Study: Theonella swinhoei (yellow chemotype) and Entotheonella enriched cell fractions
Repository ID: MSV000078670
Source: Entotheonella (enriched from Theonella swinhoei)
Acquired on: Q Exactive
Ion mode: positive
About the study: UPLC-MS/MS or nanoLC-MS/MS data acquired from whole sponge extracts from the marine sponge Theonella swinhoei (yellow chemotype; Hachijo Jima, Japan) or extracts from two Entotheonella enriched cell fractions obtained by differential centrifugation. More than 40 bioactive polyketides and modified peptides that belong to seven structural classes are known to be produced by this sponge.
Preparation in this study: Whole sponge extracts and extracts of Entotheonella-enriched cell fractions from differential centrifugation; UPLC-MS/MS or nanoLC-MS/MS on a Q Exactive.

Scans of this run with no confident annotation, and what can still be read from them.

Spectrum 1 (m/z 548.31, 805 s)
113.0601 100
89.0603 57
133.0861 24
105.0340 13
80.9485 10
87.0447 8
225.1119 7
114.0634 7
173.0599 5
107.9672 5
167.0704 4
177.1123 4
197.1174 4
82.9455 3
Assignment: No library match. No confident formula. By mass alone: 113.0601 C6H9O2+, 89.0603 C4H9O2+, 87.0447 C4H7O2+.

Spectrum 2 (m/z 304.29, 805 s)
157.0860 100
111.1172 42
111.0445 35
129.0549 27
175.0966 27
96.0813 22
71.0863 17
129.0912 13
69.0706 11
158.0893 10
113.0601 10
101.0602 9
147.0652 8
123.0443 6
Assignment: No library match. No confident formula. By mass alone: 101.0602 C5H9O2+, 96.0813 C6H10N+, 71.0863 C5H11+, 69.0706 C5H9+.

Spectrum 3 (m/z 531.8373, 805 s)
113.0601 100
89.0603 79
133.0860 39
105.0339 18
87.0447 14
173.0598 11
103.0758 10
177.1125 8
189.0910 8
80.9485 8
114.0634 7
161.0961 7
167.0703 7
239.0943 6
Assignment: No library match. No confident formula. By mass alone: 113.0601 C6H9O2+, 103.0758 C5H11O2+, 89.0603 C4H9O2+, 87.0447 C4H7O2+.

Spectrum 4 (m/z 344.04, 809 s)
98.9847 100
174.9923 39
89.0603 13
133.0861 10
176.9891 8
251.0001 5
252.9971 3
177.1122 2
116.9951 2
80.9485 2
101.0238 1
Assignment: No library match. No confident formula. By mass alone: 89.0603 C4H9O2+.

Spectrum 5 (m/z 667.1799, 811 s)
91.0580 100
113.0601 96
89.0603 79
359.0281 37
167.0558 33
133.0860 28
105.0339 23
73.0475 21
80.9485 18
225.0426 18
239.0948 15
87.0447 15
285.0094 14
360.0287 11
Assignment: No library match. No confident formula. By mass alone: 113.0601 C6H9O2+, 89.0603 C4H9O2+, 87.0447 C4H7O2+.

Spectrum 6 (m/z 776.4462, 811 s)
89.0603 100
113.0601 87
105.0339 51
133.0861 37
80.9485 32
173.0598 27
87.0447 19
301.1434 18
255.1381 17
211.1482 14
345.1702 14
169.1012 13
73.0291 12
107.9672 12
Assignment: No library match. No confident formula. By mass alone: 113.0601 C6H9O2+, 89.0603 C4H9O2+, 87.0447 C4H7O2+, 73.0291 C3H5O2+.

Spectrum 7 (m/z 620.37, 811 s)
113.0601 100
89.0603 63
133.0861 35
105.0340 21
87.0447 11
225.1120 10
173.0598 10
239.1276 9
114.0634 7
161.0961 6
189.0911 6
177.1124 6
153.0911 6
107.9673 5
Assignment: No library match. No confident formula. By mass alone: 113.0601 C6H9O2+, 89.0603 C4H9O2+, 87.0447 C4H7O2+.

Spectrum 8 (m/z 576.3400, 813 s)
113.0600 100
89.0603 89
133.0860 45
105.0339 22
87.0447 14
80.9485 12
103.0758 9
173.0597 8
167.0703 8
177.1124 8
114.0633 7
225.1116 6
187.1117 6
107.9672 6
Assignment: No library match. No confident formula. By mass alone: 113.0600 C6H9O2+, 103.0758 C5H11O2+, 89.0603 C4H9O2+, 87.0447 C4H7O2+.

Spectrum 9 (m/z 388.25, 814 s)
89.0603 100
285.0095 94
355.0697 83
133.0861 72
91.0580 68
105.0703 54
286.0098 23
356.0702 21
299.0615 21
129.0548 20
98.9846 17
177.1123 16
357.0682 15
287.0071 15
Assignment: Likely magnesium adduct ion: MgC14H37N4O5Na+.

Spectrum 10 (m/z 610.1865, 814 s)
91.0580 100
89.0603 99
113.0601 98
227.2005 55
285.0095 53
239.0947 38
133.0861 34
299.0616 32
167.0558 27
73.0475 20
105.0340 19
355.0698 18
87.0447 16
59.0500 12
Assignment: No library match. No confident formula. By mass alone: 113.0601 C6H9O2+, 89.0603 C4H9O2+, 87.0447 C4H7O2+, 59.0500 C3H7O+.

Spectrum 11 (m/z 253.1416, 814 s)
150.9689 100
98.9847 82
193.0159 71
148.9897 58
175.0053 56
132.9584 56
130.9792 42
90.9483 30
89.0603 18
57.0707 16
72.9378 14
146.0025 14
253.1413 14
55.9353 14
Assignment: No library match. No confident formula. By mass alone: 89.0603 C4H9O2+.

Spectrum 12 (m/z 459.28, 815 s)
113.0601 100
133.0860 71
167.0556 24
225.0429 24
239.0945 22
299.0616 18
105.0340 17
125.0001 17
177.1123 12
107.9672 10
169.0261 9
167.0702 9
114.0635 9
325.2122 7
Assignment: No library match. No confident formula. By mass alone: 113.0601 C6H9O2+.

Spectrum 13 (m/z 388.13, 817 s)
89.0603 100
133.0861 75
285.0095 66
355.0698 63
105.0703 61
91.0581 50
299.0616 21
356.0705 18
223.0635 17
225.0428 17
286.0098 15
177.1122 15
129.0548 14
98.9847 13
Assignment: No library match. No confident formula. By mass alone: 129.0548 C6H9O3+, 105.0703 C8H9+, 89.0603 C4H9O2+.

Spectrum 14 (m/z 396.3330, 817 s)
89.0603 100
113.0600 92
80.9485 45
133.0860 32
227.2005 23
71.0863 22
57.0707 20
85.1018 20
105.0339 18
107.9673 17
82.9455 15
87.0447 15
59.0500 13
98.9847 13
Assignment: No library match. No confident formula. By mass alone: 113.0600 C6H9O2+, 89.0603 C4H9O2+, 87.0447 C4H7O2+, 85.1018 C6H13+, 71.0863 C5H11+, 59.0500 C3H7O+.

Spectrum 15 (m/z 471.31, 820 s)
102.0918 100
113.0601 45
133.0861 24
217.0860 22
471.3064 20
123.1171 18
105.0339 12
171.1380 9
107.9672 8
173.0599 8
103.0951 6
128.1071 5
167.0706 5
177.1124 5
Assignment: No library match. No confident formula. By mass alone: 123.1171 C9H15+, 113.0601 C6H9O2+, 102.0918 C5H12NO+.

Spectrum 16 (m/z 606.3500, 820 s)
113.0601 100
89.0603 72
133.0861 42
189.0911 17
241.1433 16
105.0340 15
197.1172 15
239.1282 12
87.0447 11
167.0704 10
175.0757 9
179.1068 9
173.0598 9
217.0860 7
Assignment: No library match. No confident formula. By mass alone: 113.0601 C6H9O2+, 89.0603 C4H9O2+, 87.0447 C4H7O2+.

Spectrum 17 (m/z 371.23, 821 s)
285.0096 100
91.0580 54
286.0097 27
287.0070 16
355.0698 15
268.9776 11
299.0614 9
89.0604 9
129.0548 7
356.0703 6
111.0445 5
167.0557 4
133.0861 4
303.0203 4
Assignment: Likely siloxane background ion.

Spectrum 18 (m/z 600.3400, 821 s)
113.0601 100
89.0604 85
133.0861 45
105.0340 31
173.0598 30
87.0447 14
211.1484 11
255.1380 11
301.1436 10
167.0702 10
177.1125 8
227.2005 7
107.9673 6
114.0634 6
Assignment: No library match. No confident formula. By mass alone: 113.0601 C6H9O2+, 89.0604 C4H9O2+, 87.0447 C4H7O2+.

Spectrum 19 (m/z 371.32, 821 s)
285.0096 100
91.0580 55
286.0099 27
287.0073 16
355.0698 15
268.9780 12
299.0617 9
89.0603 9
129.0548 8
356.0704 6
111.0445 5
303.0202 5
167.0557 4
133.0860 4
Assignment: Likely siloxane background ion.

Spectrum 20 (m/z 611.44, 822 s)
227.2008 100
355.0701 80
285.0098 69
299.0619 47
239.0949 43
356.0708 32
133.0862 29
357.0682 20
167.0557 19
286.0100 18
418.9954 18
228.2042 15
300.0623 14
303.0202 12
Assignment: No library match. No confident formula.

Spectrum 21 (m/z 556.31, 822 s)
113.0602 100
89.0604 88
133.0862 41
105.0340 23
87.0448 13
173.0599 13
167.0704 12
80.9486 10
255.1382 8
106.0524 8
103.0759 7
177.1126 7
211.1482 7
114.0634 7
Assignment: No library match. No confident formula. By mass alone: 113.0602 C6H9O2+, 103.0759 C5H11O2+, 89.0604 C4H9O2+, 87.0448 C4H7O2+.

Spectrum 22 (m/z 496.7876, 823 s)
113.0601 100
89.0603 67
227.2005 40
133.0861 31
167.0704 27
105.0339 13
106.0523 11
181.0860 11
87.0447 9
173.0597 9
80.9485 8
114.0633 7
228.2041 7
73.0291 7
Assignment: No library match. No confident formula. By mass alone: 113.0601 C6H9O2+, 89.0603 C4H9O2+, 87.0447 C4H7O2+, 73.0291 C3H5O2+.

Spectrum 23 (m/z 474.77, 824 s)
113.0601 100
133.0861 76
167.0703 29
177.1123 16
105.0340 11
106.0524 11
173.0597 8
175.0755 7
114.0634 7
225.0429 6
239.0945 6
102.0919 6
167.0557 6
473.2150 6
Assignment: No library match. No confident formula. By mass alone: 113.0601 C6H9O2+, 102.0919 C5H12NO+.

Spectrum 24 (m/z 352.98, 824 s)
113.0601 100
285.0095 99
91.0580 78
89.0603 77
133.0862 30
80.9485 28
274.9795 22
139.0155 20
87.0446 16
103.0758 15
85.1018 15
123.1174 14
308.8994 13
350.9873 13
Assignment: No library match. No confident formula. By mass alone: 123.1174 C9H15+, 113.0601 C6H9O2+, 103.0758 C5H11O2+, 89.0603 C4H9O2+, 87.0446 C4H7O2+, 85.1018 C6H13+.

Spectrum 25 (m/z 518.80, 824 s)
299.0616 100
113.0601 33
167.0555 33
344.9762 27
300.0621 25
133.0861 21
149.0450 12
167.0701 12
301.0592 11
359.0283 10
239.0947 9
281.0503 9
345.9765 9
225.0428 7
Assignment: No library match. No confident formula. By mass alone: 149.0450 C5H9O5+, 113.0601 C6H9O2+.

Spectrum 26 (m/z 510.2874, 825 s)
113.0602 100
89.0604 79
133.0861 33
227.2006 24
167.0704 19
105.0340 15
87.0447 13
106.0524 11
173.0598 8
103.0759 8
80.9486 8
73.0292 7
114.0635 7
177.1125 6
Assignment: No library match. No confident formula. By mass alone: 113.0602 C6H9O2+, 103.0759 C5H11O2+, 89.0604 C4H9O2+, 87.0447 C4H7O2+, 73.0292 C3H5O2+.

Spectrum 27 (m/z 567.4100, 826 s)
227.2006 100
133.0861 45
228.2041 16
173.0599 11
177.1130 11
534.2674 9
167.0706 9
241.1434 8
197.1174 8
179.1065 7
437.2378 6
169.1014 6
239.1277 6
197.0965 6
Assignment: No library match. No confident formula. By mass alone: 169.1014 C13H13+.

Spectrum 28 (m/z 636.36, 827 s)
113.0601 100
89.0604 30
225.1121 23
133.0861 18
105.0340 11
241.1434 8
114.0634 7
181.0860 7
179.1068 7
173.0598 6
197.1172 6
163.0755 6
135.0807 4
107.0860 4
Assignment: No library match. No confident formula. By mass alone: 113.0601 C6H9O2+, 89.0604 C4H9O2+.

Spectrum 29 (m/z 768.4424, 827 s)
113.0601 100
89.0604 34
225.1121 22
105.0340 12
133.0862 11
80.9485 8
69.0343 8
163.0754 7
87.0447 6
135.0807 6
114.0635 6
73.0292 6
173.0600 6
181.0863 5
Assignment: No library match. No confident formula. By mass alone: 135.0807 C9H11O+, 113.0601 C6H9O2+, 89.0604 C4H9O2+, 87.0447 C4H7O2+, 73.0292 C3H5O2+, 69.0343 C4H5O+.
